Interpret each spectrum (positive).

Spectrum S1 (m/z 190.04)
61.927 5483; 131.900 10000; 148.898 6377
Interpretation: Likely inorganic or metal-containing ion. A better scan would help confirm this. Observed at 15.8 min.

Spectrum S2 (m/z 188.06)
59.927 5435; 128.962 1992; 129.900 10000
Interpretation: Likely inorganic or metal-containing ion. A better scan would help confirm this. Observed at 15.9 min.

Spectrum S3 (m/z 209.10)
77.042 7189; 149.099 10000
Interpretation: Likely inorganic or metal-containing ion. A better scan would help confirm this. Observed at 15.9 min.

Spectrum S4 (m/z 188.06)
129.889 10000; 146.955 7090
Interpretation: Likely inorganic or metal-containing ion. A better scan would help confirm this. Observed at 15.9 min.

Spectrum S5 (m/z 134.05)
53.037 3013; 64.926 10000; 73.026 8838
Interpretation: Likely inorganic or metal-containing ion. A better scan would help confirm this. Observed at 15.9 min.

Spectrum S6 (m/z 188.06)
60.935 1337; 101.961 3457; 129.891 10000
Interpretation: Likely inorganic or metal-containing ion. A better scan would help confirm this. Observed at 16.0 min.

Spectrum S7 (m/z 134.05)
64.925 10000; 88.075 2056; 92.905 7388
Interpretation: Likely inorganic or metal-containing ion. A better scan would help confirm this. Observed at 16.0 min.

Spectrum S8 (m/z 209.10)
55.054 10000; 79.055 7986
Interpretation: Likely inorganic or metal-containing ion. A better scan would help confirm this. Observed at 16.0 min.

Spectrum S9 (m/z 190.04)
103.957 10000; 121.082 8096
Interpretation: Likely inorganic or metal-containing ion. A better scan would help confirm this. Observed at 16.0 min.

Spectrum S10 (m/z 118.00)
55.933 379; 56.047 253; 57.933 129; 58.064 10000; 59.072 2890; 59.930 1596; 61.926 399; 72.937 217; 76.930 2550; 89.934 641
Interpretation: Likely inorganic or metal-containing ion. A better scan would help confirm this. Observed at 16.1 min.

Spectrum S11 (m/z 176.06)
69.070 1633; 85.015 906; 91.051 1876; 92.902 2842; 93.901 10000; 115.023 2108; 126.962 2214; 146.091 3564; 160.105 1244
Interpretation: Likely inorganic or metal-containing ion. A better scan would help confirm this. Observed at 16.1 min.

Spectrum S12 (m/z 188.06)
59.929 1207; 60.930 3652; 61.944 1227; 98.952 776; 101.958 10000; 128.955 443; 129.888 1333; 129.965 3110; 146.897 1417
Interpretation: Likely inorganic or metal-containing ion. Observed at 16.2 min.

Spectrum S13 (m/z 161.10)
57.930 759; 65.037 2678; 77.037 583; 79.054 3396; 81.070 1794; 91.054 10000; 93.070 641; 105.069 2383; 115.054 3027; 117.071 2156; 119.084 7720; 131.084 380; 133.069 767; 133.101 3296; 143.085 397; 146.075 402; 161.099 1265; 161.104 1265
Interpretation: No confident match or formula. Observed at 16.2 min.

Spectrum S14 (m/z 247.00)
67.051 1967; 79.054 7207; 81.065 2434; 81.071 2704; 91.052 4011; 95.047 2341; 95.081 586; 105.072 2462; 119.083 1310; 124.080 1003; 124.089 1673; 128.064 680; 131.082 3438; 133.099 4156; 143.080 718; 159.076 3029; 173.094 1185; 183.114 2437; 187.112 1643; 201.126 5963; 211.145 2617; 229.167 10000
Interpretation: Likely inorganic or metal-containing ion. A better scan would help confirm this. Observed at 16.2 min.

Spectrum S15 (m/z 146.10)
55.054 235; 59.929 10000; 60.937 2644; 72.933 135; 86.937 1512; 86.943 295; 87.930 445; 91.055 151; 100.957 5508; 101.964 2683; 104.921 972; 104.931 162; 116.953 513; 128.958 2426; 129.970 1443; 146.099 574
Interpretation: Likely inorganic or metal-containing ion. Observed at 16.3 min.

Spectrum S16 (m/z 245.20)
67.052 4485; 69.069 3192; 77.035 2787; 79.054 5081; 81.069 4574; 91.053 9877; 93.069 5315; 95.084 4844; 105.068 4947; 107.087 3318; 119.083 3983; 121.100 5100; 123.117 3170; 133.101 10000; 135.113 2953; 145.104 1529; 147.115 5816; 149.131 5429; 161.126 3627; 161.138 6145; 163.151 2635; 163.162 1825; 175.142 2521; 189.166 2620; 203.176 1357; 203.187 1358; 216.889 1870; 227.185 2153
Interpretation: Likely inorganic or metal-containing ion. A better scan would help confirm this. The spectrum may be mixed. Observed at 16.4 min.

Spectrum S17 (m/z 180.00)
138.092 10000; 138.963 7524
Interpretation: Likely inorganic or metal-containing ion. A better scan would help confirm this. Observed at 16.4 min.

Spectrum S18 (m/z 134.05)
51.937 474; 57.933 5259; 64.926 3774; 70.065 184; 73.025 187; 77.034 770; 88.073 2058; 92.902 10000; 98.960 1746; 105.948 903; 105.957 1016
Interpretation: Likely inorganic or metal-containing ion. Observed at 16.4 min.

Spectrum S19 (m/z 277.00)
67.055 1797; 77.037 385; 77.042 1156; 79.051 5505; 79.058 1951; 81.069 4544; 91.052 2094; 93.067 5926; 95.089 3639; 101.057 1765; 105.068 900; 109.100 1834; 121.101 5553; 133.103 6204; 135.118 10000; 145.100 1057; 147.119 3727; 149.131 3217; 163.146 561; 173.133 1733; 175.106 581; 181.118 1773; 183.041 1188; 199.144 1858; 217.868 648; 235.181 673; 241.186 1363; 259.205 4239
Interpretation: Likely inorganic or metal-containing ion. A better scan would help confirm this. Observed at 16.5 min.

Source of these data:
Source: Mus musculus
Mass spectrometer: ABI Sciex 5600 TripleTOF
This injection: treatment: untreated control; material: serum; genotype: wild type; chromatography: Reversed phase; ACQUITY UPLC BEH C18 (100 x 2.1mm,1.7um)
Project: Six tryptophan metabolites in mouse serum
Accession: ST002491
